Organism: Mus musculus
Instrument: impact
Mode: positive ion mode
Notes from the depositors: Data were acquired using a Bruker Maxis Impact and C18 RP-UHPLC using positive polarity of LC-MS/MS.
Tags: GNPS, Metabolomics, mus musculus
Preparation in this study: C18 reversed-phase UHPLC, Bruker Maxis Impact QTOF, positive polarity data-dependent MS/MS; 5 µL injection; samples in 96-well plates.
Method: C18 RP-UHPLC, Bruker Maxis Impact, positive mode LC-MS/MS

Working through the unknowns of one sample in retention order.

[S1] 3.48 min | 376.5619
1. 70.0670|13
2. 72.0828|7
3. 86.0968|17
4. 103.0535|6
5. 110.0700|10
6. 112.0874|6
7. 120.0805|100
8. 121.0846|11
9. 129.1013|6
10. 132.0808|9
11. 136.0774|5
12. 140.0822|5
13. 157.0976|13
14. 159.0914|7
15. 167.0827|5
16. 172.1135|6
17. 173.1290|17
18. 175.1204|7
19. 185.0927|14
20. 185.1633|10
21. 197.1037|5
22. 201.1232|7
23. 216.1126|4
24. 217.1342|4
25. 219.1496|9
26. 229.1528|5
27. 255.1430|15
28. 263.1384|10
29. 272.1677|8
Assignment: Low-mass fragments fit 86.0968 C5H12N+, 70.0670 C4H8N+. Formula: undetermined. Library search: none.

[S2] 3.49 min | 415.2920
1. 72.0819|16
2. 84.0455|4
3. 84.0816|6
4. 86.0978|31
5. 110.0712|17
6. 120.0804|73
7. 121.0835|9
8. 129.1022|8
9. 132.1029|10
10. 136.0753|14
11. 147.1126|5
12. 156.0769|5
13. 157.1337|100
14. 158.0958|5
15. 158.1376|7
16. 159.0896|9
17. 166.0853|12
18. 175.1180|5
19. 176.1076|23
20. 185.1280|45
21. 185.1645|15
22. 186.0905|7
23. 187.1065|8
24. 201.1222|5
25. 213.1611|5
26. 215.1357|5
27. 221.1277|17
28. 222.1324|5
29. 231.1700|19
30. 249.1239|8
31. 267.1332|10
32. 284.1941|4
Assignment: Best ion formula, uncertain: C20H39N4O5+. (p = 0.68)

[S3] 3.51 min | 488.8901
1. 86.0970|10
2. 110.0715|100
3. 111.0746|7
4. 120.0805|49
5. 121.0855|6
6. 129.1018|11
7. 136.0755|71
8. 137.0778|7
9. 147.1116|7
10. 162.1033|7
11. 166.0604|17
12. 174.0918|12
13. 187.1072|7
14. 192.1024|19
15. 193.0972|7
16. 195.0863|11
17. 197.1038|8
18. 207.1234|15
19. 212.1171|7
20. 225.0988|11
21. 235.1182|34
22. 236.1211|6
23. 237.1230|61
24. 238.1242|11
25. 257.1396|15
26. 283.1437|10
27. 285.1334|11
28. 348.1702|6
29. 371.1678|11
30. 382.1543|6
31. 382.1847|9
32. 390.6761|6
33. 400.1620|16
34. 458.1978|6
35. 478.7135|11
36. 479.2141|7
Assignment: Low-mass fragments fit 147.1116 C6H15N2O2+, 86.0970 C5H12N+. Formula: undetermined. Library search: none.

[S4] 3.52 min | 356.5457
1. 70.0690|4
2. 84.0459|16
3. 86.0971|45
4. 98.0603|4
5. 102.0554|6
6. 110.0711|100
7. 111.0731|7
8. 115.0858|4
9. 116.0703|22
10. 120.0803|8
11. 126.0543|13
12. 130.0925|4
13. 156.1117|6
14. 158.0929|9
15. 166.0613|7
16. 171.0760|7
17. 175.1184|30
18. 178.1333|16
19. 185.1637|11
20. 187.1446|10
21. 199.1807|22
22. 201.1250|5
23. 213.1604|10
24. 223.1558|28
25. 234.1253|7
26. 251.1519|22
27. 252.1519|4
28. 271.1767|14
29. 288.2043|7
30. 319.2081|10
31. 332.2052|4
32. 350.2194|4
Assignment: Low-mass fragments fit 116.0703 C5H10NO2+, 86.0971 C5H12N+, 84.0459 C4H6NO+. Formula: undetermined. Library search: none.

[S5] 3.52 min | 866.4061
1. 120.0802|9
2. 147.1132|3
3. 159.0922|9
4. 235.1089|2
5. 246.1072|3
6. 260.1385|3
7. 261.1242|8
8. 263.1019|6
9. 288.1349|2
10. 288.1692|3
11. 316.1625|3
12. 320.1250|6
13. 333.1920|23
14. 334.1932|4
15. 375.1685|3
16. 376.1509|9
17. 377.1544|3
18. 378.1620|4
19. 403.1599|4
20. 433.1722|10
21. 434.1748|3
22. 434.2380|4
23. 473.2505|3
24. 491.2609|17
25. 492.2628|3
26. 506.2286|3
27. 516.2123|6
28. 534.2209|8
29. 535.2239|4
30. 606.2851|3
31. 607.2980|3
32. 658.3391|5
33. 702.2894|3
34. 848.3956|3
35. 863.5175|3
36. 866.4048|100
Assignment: Neutral losses: H2O to 848.3956. Best ion formula, uncertain: C41H56N9O12+. (p = 0.64)

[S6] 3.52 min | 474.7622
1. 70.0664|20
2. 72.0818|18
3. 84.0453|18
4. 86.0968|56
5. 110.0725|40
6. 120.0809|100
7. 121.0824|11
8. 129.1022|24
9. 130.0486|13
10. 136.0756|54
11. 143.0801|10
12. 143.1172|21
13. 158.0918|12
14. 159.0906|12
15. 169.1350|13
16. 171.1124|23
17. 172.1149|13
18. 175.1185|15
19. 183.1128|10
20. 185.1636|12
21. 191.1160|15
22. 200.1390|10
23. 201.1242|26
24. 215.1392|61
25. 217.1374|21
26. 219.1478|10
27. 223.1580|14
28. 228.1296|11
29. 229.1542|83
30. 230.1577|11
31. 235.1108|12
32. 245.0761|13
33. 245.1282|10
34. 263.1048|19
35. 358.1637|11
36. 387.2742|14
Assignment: Low-mass fragments fit 86.0968 C5H12N+, 72.0818 C4H10N+, 70.0664 C4H8N+. Formula: undetermined. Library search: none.

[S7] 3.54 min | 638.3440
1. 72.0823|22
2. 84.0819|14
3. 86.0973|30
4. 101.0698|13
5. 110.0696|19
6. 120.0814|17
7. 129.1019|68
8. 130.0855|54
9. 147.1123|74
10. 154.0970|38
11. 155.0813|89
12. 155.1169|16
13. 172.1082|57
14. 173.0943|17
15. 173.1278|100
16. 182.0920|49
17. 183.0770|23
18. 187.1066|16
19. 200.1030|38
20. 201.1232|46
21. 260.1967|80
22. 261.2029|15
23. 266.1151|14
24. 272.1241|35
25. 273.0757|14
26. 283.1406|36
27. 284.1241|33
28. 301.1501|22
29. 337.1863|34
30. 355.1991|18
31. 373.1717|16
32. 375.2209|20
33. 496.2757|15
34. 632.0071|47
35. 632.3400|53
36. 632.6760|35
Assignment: Low-mass fragments fit 86.0973 C5H12N+, 84.0819 C5H10N+, 72.0823 C4H10N+. Formula: undetermined. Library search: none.

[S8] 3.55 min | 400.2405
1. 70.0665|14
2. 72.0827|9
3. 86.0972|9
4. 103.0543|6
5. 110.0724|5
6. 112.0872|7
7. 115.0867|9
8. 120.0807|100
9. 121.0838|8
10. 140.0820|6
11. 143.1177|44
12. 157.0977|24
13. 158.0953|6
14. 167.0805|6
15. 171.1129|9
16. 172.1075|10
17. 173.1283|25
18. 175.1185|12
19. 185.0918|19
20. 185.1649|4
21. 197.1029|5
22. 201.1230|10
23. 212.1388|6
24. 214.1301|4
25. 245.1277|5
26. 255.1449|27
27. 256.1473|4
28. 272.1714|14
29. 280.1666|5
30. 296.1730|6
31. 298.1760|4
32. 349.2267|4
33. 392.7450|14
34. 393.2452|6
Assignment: Low-mass fragments fit 115.0867 C5H11N2O+, 72.0827 C4H10N+, 70.0665 C4H8N+. Formula: undetermined. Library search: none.

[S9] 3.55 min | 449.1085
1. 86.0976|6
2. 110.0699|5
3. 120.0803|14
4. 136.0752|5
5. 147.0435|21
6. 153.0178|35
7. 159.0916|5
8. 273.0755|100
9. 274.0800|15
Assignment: Neutral losses: C6H8O6 to 273.0755. Low-mass fragments fit 86.0976 C5H12N+. Formula: undetermined. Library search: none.

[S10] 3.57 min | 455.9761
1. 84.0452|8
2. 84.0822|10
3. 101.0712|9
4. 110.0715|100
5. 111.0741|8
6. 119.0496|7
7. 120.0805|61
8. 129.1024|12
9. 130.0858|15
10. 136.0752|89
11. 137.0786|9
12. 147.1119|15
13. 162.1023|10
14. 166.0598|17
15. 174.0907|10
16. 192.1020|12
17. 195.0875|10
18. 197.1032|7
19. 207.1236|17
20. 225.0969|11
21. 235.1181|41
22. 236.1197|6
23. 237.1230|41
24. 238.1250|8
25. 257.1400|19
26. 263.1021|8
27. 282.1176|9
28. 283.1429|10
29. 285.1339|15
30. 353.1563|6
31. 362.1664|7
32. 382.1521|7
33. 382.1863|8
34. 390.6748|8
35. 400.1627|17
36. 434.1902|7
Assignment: Low-mass fragments fit 101.0712 C4H9N2O+, 84.0822 C5H10N+, 84.0452 C4H6NO+. Formula: undetermined. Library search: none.

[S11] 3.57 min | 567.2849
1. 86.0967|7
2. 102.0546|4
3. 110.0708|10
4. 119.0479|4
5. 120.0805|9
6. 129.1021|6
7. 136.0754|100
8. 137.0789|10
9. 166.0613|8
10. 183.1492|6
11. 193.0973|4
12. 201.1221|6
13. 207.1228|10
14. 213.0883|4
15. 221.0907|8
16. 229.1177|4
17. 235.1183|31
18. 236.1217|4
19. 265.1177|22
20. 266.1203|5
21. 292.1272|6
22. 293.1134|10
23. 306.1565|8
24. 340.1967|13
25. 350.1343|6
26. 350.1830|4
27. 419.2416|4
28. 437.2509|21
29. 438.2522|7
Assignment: Best ion formula, uncertain: C28H40N4NaO7+. This ion alone may not settle the call. (p = 0.59)

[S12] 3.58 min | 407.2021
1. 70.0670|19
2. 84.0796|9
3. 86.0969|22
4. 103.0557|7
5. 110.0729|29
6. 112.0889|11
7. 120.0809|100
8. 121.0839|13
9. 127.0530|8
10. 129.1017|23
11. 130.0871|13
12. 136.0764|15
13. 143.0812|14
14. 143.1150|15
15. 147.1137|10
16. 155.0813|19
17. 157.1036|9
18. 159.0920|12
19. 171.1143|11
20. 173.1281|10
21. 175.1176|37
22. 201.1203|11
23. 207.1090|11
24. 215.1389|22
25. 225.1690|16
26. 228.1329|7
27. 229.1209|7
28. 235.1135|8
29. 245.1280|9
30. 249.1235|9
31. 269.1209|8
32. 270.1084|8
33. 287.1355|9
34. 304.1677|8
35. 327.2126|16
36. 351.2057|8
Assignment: Low-mass fragments fit 86.0969 C5H12N+, 84.0796 C5H10N+, 70.0670 C4H8N+. Formula: undetermined. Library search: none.

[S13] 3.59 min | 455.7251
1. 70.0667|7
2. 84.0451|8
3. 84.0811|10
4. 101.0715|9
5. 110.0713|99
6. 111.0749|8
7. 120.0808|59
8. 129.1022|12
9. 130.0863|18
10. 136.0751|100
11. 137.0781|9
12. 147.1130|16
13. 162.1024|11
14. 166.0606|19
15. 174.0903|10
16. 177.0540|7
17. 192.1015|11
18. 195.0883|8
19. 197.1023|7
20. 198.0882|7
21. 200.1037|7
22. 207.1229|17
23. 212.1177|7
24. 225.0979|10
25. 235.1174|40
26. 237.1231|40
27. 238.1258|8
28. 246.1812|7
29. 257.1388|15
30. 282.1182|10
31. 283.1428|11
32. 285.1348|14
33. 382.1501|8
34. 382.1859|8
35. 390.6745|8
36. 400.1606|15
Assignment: Low-mass fragments fit 101.0715 C4H9N2O+, 84.0811 C5H10N+, 84.0451 C4H6NO+. Formula: undetermined. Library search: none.

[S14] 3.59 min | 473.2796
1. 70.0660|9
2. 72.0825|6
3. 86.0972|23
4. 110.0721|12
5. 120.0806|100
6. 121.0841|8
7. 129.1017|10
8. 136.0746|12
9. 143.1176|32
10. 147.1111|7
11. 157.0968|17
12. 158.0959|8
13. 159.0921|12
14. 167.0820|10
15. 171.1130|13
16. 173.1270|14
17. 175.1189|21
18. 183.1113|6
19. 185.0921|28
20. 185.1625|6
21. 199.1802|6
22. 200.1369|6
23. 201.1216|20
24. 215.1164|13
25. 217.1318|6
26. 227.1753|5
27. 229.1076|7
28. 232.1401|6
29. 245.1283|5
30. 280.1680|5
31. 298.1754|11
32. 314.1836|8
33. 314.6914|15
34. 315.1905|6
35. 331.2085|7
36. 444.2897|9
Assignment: C22H41N4O5S+; most likely C22H40N4O5S as [M+H]+. No structure assigned. This scan alone may not settle the call. (p = 0.79)

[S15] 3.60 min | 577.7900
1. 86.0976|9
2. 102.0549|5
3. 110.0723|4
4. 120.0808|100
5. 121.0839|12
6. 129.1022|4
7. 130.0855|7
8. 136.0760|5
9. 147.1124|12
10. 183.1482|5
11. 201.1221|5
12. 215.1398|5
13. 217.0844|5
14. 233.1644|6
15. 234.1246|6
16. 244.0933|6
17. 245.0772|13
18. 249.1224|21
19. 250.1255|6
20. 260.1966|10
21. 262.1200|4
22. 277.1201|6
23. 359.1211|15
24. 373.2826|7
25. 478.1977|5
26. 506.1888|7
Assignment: Low-mass fragments fit 102.0549 C4H8NO2+, 86.0976 C5H12N+. Formula: undetermined. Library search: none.

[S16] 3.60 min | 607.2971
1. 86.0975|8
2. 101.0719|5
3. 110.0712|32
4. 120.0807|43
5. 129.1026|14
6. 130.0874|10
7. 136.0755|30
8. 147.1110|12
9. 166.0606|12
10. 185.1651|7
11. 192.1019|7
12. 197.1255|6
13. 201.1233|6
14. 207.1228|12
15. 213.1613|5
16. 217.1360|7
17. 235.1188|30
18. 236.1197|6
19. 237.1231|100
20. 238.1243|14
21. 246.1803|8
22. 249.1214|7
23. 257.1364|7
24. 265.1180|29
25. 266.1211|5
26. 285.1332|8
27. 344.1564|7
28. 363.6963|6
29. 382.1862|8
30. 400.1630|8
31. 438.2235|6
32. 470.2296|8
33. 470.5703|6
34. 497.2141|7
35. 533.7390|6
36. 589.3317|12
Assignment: Low-mass fragments fit 101.0719 C4H9N2O+, 86.0975 C5H12N+. Formula: undetermined. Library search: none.
